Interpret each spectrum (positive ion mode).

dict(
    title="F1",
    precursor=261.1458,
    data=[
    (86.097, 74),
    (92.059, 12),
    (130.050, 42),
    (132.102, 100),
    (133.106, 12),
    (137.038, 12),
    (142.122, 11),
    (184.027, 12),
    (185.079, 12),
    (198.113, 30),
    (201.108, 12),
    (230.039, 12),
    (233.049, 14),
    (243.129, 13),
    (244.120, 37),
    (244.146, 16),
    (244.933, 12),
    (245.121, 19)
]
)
Losses from the precursor: NH3 to 244.120, C5H7NO3 to 132.102. Low-mass fragments fit 130.050 C5H8NO3+, 86.097 C5H12N+. No formula scored well. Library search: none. Retention 90 s.

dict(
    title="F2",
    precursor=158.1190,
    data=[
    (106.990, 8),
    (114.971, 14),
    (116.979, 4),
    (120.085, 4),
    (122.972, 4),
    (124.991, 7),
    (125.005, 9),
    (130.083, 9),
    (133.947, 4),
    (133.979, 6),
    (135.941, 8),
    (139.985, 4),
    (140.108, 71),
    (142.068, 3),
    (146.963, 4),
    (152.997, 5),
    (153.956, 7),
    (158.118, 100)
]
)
Losses from the precursor: H2O to 140.108. Low-mass fragments fit 140.108 C8H14NO+. No formula scored well. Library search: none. Retention 99 s.

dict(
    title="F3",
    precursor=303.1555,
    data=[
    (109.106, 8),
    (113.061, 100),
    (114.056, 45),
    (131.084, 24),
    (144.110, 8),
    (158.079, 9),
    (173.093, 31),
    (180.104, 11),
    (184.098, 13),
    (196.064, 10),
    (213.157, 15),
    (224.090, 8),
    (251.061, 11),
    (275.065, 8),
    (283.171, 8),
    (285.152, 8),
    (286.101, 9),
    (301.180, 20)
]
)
Best ion formula, uncertain: C13H23N2O6+. Retention 103 s.
Assigned peaks: 184.098 C9H14NO3+; 173.093 C7H13N2O3+; 114.056 C5H8NO2+; 113.061 C6H9O2+

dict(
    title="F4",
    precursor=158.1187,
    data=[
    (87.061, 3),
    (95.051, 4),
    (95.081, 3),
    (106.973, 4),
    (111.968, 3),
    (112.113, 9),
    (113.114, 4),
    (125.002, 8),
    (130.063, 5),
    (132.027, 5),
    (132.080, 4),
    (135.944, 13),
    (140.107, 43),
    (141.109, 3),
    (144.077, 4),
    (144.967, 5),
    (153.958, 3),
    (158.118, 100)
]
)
C8H16NO2+; most likely C8H15NO2 as [M+H]+. No structure assigned. A better scan would help confirm this. Retention 101 s.
Candidates for C8H15NO2 [M+H]+, with the chance of each: 1-[(2S)-2-hydroxypropyl]piperidin-2-one, CC(O)CN1CCCCC1=O: 21%; not listed: 79%
Assigned peaks: 158.118 C8H16NO2+ precursor; 140.107 C8H14NO+; 112.113 C7H14N+

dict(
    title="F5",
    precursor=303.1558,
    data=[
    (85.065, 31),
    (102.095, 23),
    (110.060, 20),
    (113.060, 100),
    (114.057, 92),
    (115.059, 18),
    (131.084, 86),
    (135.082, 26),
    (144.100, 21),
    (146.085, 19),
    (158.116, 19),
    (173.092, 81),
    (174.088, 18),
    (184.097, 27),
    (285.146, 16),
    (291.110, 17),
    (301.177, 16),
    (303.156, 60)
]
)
Losses from the precursor: H2O to 285.146. Low-mass fragments fit 173.092 C7H13N2O3+, 135.082 C9H11O+. No formula scored well. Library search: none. Retention 103 s.

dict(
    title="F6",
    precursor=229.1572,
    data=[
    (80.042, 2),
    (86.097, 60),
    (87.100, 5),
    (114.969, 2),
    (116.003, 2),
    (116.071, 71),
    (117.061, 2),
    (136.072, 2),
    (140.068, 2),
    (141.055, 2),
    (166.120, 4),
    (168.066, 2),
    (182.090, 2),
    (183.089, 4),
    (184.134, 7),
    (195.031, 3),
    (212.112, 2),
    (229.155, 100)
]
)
Low-mass fragments fit 116.071 C5H10NO2+. No formula scored well. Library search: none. Retention 95 s.

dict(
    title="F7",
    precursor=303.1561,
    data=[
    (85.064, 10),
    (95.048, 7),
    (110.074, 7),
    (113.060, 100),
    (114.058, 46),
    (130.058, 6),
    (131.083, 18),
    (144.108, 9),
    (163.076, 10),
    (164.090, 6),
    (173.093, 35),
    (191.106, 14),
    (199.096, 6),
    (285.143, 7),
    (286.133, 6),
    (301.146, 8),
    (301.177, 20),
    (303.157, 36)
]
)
Low-mass fragments fit 173.093 C7H13N2O3+. Tentative formulas, best first: C10H25N4NaO3P+, score 0.17. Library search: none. Retention 104 s.

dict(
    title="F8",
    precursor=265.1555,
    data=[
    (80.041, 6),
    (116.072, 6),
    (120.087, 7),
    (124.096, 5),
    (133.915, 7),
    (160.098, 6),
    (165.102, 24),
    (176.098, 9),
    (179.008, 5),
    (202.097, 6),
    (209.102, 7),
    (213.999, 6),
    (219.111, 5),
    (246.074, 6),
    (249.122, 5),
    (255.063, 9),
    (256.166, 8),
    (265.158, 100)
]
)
Best ion formula, uncertain: C14H21N2O3+. A better scan would help confirm this. Retention 82 s.

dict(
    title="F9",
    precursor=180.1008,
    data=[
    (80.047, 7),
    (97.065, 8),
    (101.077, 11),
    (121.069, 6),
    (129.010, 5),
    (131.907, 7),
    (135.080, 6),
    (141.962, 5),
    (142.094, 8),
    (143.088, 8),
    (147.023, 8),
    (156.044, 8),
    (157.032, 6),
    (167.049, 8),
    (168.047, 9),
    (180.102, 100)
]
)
Best ion formula, uncertain: C10H14NO2+. A better scan would help confirm this. Retention 100 s.

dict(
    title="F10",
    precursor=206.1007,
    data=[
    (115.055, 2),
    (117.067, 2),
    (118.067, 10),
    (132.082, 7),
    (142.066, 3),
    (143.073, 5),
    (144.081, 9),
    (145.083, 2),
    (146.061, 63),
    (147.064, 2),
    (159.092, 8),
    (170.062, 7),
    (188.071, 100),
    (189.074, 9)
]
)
Low-mass fragments fit 144.081 C10H10N+, 132.082 C9H10N+, 118.067 C8H8N+. No formula scored well. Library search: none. Retention 82 s.

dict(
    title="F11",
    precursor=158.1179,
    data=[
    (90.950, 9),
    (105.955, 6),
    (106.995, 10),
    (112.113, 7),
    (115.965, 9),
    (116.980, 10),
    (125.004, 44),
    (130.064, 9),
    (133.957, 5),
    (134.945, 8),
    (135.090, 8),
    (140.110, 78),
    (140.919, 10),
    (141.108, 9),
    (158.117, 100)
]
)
The ion is C8H16NO2+. A better scan would help confirm this. Retention 100 s.

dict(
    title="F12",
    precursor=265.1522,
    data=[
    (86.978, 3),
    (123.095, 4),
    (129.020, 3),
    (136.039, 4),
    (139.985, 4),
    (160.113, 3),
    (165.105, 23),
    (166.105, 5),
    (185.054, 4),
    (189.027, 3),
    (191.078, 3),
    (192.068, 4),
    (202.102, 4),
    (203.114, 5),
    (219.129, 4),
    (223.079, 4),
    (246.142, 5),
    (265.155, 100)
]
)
No formula scored well. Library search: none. Retention 99 s.

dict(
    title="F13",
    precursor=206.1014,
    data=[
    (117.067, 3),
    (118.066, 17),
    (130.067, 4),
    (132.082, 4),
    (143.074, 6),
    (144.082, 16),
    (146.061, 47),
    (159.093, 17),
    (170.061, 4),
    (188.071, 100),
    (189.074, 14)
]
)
Low-mass fragments fit 144.082 C10H10N+, 118.066 C8H8N+. No formula scored well. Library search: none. Retention 84 s.

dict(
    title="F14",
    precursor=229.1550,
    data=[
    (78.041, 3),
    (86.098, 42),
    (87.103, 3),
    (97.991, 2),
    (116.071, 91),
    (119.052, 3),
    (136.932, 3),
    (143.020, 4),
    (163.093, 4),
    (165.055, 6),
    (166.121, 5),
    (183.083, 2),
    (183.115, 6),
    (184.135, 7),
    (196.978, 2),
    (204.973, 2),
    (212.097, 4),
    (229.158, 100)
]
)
Low-mass fragments fit 116.071 C5H10NO2+, 86.098 C5H12N+. Tentative formulas, best first: C11H21N2O3+, score 0.30. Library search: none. Retention 93 s.

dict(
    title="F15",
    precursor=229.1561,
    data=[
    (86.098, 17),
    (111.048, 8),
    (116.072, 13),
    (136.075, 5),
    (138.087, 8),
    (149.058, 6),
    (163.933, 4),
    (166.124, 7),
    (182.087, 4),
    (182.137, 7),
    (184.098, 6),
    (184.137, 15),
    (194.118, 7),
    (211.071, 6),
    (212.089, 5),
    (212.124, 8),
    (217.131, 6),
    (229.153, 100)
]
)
Losses from the precursor: C2H7N to 184.098. Low-mass fragments fit 166.124 C10H16NO+, 116.072 C5H10NO2+. No formula scored well. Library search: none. Retention 80 s.

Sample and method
Sample origin: Homo sapiens
Instrument: maXis
Study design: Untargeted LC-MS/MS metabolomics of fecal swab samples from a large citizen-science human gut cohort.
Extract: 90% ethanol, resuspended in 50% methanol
Clinical group: unhealthy (not otherwise specified)
Material: feces
Dataset: AmericanGut3K dataset
Repository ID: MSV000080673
